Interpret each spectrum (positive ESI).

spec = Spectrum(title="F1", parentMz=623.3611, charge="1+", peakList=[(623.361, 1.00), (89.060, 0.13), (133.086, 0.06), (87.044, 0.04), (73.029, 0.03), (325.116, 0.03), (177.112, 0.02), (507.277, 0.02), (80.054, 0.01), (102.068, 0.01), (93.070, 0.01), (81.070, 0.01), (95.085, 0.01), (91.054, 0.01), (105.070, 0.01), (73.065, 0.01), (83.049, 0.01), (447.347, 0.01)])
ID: Tentatively CCCCCC(=O)OCCOCCOCCOCCOCCOCCOCCOCCOCCOCCOCCO (C28H56O13, [M+Na]+). Another ion of the same compound would help confirm this. Retention time: 4.5 min.
Peaks:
73.029 C3H5O2+
73.065 C4H9O+
81.070 C6H9+
83.049 C5H7O+
87.044 C4H7O2+
89.060 C4H9O2+
91.054 C7H7+
93.070 C7H9+
95.085 C7H11+
105.070 C8H9+
177.112 C8H17O4+
507.277 C22H44NaO11+
623.361 precursor

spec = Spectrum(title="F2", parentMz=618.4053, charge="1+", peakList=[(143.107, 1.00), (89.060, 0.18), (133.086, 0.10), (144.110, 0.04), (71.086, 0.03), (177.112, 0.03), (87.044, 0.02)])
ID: Likely CCCCCC(=O)OCCOCCOCCOCCOCCOCCOCCOCCOCCOCCOCCO (C28H56O13, [M+NH4]+). Retention time: 4.6 min.
Structure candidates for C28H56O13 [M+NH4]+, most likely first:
CCCCCC(=O)OCCOCCOCCOCCOCCOCCOCCOCCOCCOCCOCCO, p=0.72
CCC(C)(C)C(=O)OCCOCCOCCOCCOCCOCCOCCOCCOCCOCCOCCO, p=0.03
none of these, p=0.25
Peaks:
89.060 C4H9O2+ from *CCOCCO
143.107 C8H15O2+ from *CCOC(=O)CCCCC

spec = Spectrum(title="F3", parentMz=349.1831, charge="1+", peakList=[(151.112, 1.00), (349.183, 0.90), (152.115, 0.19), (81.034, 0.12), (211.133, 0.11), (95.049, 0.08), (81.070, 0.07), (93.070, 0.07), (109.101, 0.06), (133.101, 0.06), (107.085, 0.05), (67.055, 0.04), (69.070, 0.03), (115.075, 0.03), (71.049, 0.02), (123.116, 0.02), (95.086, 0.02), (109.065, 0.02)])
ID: Likely heptaethylene glycol, OCCOCCOCCOCCOCCOCCOCCO (C14H30O8, [M+Na]+). Likely class: Organooxygen compounds. Another ion of the same compound would help confirm this. Retention time: 4.6 min.
Peaks:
67.055 C5H7+
81.034 C5H5O+
81.070 C6H9+
93.070 C7H9+
95.049 C6H7O+
107.085 C8H11+
109.101 C8H13+
151.112 C10H15O+
211.133 C12H19O3+
349.183 precursor

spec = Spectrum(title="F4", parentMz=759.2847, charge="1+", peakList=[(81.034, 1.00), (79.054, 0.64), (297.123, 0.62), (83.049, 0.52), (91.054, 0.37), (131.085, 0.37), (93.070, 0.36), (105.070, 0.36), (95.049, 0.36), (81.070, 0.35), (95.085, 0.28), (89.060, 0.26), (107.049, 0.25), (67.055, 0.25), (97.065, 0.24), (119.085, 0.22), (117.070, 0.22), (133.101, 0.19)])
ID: Ion formula probably C39H43N4O12+. Retention time: 4.6 min.
Peaks:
67.055 C5H7+
79.054 C6H7+
81.034 C5H5O+
81.070 C6H9+
83.049 C5H7O+
89.060 C4H9O2+
91.054 C7H7+
93.070 C7H9+
95.049 C6H7O+
95.085 C7H11+
97.065 C6H9O+
105.070 C8H9+
107.049 C7H7O+
117.070 C9H9+
119.085 C9H11+
131.085 C10H11+
297.123 C17H17N2O3+

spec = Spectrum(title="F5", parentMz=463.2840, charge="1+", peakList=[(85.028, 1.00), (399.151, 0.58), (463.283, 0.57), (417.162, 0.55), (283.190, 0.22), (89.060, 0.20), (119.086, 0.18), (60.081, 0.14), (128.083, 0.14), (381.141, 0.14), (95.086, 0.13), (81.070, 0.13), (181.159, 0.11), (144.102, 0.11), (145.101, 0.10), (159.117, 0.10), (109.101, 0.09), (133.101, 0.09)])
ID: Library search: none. Formula: undetermined. By mass alone: 159.117 C12H15+, 145.101 C11H13+, 144.102 C7H14NO2+, 119.086 C9H11+, 109.101 C8H13+, 95.086 C7H11+, 89.060 C4H9O2+, 85.028 C4H5O2+, 81.070 C6H9+, 60.081 C3H10N+. Retention time: 4.6 min.

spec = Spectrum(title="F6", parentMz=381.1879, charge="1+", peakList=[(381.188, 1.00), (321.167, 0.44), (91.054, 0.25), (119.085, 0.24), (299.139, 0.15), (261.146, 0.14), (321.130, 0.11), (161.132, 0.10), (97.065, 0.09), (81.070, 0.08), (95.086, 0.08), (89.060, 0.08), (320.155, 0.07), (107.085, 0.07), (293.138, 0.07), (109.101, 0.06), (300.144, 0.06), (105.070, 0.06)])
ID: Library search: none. Formula: undetermined. Mass differences fit C2H4O2 to 321.167. By mass alone: 161.132 C12H17+, 119.085 C9H11+, 109.101 C8H13+, 107.085 C8H11+, 105.070 C8H9+, 97.065 C6H9O+, 95.086 C7H11+, 91.054 C7H7+, 89.060 C4H9O2+, 81.070 C6H9+. Retention time: 4.6 min.

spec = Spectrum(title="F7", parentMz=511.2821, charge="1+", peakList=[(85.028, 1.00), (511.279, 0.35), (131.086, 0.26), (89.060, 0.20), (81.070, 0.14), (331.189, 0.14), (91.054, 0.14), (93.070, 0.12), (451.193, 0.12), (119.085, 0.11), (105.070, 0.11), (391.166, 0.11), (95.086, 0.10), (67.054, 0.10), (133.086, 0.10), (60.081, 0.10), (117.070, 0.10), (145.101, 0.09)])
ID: Ion formula probably C29H44KO5+. Another ion of the same compound would help confirm this. Retention time: 4.6 min.
Peaks:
67.054 C5H7+
81.070 C6H9+
85.028 C4H5O2+
91.054 C7H7+
93.070 C7H9+
95.086 C7H11+
105.070 C8H9+
117.070 C9H9+
119.085 C9H11+
131.086 C10H11+
145.101 C11H13+
511.279 precursor

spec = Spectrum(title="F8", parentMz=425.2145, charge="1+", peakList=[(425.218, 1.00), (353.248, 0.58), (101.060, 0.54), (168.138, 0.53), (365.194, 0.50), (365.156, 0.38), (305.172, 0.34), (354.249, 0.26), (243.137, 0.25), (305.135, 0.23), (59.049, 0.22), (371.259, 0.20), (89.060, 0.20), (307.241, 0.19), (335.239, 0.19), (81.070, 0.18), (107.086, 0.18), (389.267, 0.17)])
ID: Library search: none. Formula: undetermined. Mass differences fit C2H4O2 to 365.194. By mass alone: 168.138 C10H18NO+, 107.086 C8H11+, 101.060 C5H9O2+, 89.060 C4H9O2+, 81.070 C6H9+, 59.049 C3H7O+. Retention time: 4.6 min.

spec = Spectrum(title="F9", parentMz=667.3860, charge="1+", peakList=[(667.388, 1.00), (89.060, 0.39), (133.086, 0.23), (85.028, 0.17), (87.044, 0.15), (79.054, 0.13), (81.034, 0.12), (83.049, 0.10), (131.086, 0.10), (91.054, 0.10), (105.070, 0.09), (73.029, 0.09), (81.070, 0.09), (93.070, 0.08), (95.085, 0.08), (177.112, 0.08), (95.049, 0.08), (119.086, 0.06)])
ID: Tentatively CCCCCC(=O)OCCOCCOCCOCCOCCOCCOCCOCCOCCOCCOCCOCCO (C30H60O14, [M+Na]+). Another ion of the same compound would help confirm this. Retention time: 4.6 min.
Peaks:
73.029 C3H5O2+
79.054 C6H7+
81.034 C5H5O+
81.070 C6H9+
83.049 C5H7O+
85.028 C4H5O2+
87.044 C4H7O2+
89.060 C4H9O2+
91.054 C7H7+
93.070 C7H9+
95.049 C6H7O+
95.085 C7H11+
105.070 C8H9+
119.086 C9H11+
131.086 C10H11+
177.112 C8H17O4+
667.388 precursor

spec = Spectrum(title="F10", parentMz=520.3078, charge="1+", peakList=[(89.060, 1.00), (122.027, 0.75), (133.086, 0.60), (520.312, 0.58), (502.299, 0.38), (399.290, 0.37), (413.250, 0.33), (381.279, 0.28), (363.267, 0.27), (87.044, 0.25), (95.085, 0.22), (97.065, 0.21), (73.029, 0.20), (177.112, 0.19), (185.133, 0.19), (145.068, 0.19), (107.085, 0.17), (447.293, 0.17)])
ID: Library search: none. Formula: undetermined. By mass alone: 107.085 C8H11+, 97.065 C6H9O+, 95.085 C7H11+, 89.060 C4H9O2+, 87.044 C4H7O2+, 73.029 C3H5O2+. Retention time: 4.6 min.

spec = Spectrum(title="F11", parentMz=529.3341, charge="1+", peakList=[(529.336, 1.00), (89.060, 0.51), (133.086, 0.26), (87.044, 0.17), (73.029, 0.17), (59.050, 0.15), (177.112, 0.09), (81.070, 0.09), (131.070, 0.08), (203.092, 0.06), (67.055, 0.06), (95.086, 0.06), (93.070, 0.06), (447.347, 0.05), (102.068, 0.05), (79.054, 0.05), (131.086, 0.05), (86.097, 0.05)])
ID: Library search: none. Tentative formulas, best first: C26H50NaO9+ (score 0.20, explains 93%). By mass alone: 131.086 C10H11+, 131.070 C6H11O3+, 95.086 C7H11+, 93.070 C7H9+, 89.060 C4H9O2+, 87.044 C4H7O2+, 86.097 C5H12N+, 81.070 C6H9+, 79.054 C6H7+, 73.029 C3H5O2+, 67.055 C5H7+, 59.050 C3H7O+. Retention time: 4.6 min.

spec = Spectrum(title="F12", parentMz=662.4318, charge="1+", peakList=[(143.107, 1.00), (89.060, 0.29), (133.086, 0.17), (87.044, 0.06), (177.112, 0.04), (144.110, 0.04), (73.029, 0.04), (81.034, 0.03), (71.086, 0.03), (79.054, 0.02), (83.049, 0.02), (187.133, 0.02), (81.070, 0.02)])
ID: Likely CCCCCC(=O)OCCOCCOCCOCCOCCOCCOCCOCCOCCOCCOCCOCCO (C30H60O14, [M+NH4]+). Retention time: 4.6 min.
Structure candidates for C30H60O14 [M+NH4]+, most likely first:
CCCCCC(=O)OCCOCCOCCOCCOCCOCCOCCOCCOCCOCCOCCOCCO, p=0.73
none of these, p=0.27
Peaks:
87.044 C4H7O2+
89.060 C4H9O2+ from *CCOCCO
143.107 C8H15O2+ from *CCOC(=O)CCCCC
177.112 C8H17O4+ from *CCOCCOCCOCCO

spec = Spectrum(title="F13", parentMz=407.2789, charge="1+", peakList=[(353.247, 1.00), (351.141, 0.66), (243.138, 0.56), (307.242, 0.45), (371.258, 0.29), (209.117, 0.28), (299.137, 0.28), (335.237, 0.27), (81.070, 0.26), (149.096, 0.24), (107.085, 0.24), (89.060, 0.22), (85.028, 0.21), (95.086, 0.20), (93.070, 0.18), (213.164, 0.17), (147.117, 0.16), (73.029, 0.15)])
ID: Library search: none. Formula: undetermined. Mass differences fit 2 H2O to 371.258, 3 H2O to 353.247. By mass alone: 149.096 C10H13O+, 147.117 C11H15+, 107.085 C8H11+, 95.086 C7H11+, 93.070 C7H9+, 89.060 C4H9O2+, 85.028 C4H5O2+, 81.070 C6H9+, 73.029 C3H5O2+. Retention time: 4.6 min.

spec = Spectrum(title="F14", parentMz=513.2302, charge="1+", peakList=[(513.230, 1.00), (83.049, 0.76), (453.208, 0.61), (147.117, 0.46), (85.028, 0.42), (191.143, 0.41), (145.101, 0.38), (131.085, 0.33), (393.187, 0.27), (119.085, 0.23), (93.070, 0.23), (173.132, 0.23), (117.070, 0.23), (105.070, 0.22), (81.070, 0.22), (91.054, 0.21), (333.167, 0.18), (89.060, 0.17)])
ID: C23H38NaO11+; most likely C23H38O11 as [M+Na]+. No structure assigned. Another ion of the same compound would help confirm this. Retention time: 4.6 min.
Peaks:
81.070 C6H9+
83.049 C5H7O+
85.028 C4H5O2+
89.060 C4H9O2+
91.054 C7H7+
93.070 C7H9+
105.070 C8H9+
117.070 C9H9+
119.085 C9H11+
131.085 C10H11+
145.101 C11H13+
147.117 C11H15+
173.132 C13H17+
191.143 C13H19O+
333.167 C17H26NaO5+
393.187 C19H30NaO7+
453.208 C21H34NaO9+ (C2H4O2 lost)
513.230 precursor

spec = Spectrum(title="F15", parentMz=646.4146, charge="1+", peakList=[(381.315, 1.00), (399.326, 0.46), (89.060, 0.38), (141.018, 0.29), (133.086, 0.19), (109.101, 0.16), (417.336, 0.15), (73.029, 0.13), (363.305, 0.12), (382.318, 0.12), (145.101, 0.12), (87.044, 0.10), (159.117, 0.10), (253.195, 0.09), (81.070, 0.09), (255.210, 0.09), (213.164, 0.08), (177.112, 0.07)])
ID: C33H60NO11+; most likely C33H56O11 as [M+NH4]+. No structure assigned. Retention time: 4.6 min.

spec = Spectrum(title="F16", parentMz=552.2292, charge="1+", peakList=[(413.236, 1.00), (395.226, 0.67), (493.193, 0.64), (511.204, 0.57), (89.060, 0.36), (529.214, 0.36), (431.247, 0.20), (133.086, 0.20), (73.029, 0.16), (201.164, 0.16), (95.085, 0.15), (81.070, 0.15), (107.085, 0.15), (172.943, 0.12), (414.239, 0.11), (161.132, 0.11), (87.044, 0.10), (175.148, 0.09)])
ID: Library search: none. Formula: undetermined. By mass alone: 161.132 C12H17+, 107.085 C8H11+, 95.085 C7H11+, 89.060 C4H9O2+, 87.044 C4H7O2+, 81.070 C6H9+, 73.029 C3H5O2+. Retention time: 4.6 min.

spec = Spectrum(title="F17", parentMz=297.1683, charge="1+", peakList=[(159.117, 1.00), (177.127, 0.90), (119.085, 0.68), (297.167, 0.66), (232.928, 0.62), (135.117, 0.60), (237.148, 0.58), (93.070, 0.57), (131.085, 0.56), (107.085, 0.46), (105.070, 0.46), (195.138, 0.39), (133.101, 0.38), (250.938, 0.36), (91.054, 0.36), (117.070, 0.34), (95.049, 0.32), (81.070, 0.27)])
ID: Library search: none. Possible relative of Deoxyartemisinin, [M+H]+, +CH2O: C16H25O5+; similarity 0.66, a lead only. Tentative formulas, best first: C16H25O5+ (score 0.22, explains 90%). Mass differences fit C2H4O2 to 237.148, C6H10O5 to 135.117. By mass alone: 159.117 C12H15+, 135.117 C10H15+, 131.085 C10H11+, 119.085 C9H11+, 117.070 C9H9+, 107.085 C8H11+, 105.070 C8H9+, 95.049 C6H7O+, 93.070 C7H9+, 91.054 C7H7+, 81.070 C6H9+. Retention time: 4.6 min.

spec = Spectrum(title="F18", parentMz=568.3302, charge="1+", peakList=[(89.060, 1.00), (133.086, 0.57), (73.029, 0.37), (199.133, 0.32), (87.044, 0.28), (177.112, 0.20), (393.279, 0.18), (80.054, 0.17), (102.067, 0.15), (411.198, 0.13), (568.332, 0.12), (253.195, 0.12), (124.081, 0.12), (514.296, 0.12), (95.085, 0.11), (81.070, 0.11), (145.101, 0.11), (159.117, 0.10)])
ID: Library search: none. Tentative formulas, best first: C30H50NO7S+ (score 0.40, explains 87%). By mass alone: 159.117 C12H15+, 145.101 C11H13+, 95.085 C7H11+, 89.060 C4H9O2+, 87.044 C4H7O2+, 81.070 C6H9+, 73.029 C3H5O2+. Retention time: 4.7 min.

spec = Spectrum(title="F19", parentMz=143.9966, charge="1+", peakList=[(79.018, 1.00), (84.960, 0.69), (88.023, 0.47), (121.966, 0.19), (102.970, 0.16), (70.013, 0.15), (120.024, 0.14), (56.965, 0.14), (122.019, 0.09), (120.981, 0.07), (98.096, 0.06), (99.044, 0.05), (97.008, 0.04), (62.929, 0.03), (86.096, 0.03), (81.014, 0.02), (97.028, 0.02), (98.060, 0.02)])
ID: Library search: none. Formula: undetermined. By mass alone: 79.018 C5H3O+. Retention time: 4.7 min.

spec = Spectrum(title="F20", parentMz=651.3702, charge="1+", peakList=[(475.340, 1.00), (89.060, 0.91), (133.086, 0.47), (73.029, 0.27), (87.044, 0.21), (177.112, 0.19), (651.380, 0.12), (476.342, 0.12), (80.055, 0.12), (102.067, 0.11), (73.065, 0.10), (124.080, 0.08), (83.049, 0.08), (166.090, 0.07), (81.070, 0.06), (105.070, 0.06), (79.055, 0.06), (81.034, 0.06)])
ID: C33H56NaO11+; most likely C33H56O11 as [M+Na]+. No structure assigned. Likely class: Steroids and steroid derivatives. Another ion of the same compound would help confirm this. Retention time: 4.7 min.
Peaks:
73.029 C3H5O2+
73.065 C4H9O+
79.055 C6H7+
81.034 C5H5O+
81.070 C6H9+
83.049 C5H7O+
87.044 C4H7O2+
89.060 C4H9O2+
105.070 C8H9+
177.112 C8H17O4+
475.340 C27H48NaO5+

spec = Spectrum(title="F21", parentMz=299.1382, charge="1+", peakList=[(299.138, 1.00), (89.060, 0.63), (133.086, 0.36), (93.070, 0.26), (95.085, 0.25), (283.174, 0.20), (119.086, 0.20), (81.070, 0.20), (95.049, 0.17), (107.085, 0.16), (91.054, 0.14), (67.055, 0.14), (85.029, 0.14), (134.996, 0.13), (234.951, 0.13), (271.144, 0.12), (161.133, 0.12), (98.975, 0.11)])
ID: Ion formula probably C17H19N2O3+. This spectrum alone may not be enough to confirm it. Retention time: 4.7 min.
Peaks:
67.055 C5H7+
81.070 C6H9+
85.029 C4H5O2+
91.054 C7H7+
93.070 C7H9+
95.049 C6H7O+
95.085 C7H11+
107.085 C8H11+
119.086 C9H11+
271.144 C16H19N2O2+ (CO lost)
299.138 precursor

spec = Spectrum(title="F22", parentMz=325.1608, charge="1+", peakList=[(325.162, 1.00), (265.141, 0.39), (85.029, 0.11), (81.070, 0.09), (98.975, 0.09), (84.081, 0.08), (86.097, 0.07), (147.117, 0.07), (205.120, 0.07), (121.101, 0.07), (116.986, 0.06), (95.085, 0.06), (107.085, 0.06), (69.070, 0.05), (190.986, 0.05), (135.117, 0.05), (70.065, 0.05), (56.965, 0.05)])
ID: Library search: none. Formula: undetermined. Mass differences fit C2H4O2 to 265.141. By mass alone: 147.117 C11H15+, 135.117 C10H15+, 107.085 C8H11+, 95.085 C7H11+, 86.097 C5H12N+, 85.029 C4H5O2+, 84.081 C5H10N+, 81.070 C6H9+, 70.065 C4H8N+, 69.070 C5H9+. Retention time: 4.7 min.

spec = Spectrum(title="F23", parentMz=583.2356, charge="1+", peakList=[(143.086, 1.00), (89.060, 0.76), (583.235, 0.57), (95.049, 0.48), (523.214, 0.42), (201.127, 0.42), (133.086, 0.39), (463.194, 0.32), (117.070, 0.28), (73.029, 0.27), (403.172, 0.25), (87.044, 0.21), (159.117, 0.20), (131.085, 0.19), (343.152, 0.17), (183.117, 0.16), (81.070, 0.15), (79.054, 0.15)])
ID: Ion formula probably C26H40NaO13+. Retention time: 4.7 min.
Peaks:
73.029 C3H5O2+
79.054 C6H7+
81.070 C6H9+
87.044 C4H7O2+
89.060 C4H9O2+
95.049 C6H7O+
117.070 C9H9+
131.085 C10H11+
143.086 C11H11+
159.117 C12H15+
183.117 C14H15+
201.127 C14H17O+
343.152 C18H24NaO5+
403.172 C20H28NaO7+
463.194 C22H32NaO9+
523.214 C24H36NaO11+ (C2H4O2 lost)
583.235 precursor

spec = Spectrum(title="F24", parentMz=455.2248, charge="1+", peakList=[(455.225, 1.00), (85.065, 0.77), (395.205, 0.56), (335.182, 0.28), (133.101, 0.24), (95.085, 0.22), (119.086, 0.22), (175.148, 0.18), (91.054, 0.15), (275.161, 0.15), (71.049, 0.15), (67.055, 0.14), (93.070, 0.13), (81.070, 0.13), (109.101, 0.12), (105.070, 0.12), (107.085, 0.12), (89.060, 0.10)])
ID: C21H36NaO9+; most likely C21H36O9 as [M+Na]+. No structure assigned. Retention time: 4.7 min.
Peaks:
67.055 C5H7+
71.049 C4H7O+
81.070 C6H9+
85.065 C5H9O+
89.060 C4H9O2+
91.054 C7H7+
93.070 C7H9+
95.085 C7H11+
105.070 C8H9+
107.085 C8H11+
109.101 C8H13+
119.086 C9H11+
175.148 C13H19+
275.161 C15H24NaO3+
335.182 C17H28NaO5+
455.225 precursor

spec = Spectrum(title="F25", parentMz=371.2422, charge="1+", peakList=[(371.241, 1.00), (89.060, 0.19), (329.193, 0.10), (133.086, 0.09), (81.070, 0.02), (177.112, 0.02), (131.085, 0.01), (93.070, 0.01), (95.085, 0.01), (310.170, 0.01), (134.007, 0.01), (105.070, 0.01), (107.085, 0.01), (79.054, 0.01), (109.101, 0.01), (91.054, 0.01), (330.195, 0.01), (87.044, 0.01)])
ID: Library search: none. Formula: undetermined. By mass alone: 131.085 C10H11+, 109.101 C8H13+, 107.085 C8H11+, 105.070 C8H9+, 95.085 C7H11+, 93.070 C7H9+, 91.054 C7H7+, 89.060 C4H9O2+, 87.044 C4H7O2+, 81.070 C6H9+, 79.054 C6H7+. Retention time: 4.7 min.

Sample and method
Sample origin: Homo sapiens
MS platform: Q Exactive
Study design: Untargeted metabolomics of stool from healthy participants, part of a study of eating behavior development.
Method: C18 RP-UHPLC, Q Exactive, positive mode
Material: stool
Clinical group: healthy
Extract: ethanol-water (9:1)
Dataset: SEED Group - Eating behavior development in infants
Keywords: Metabolomics
Accession: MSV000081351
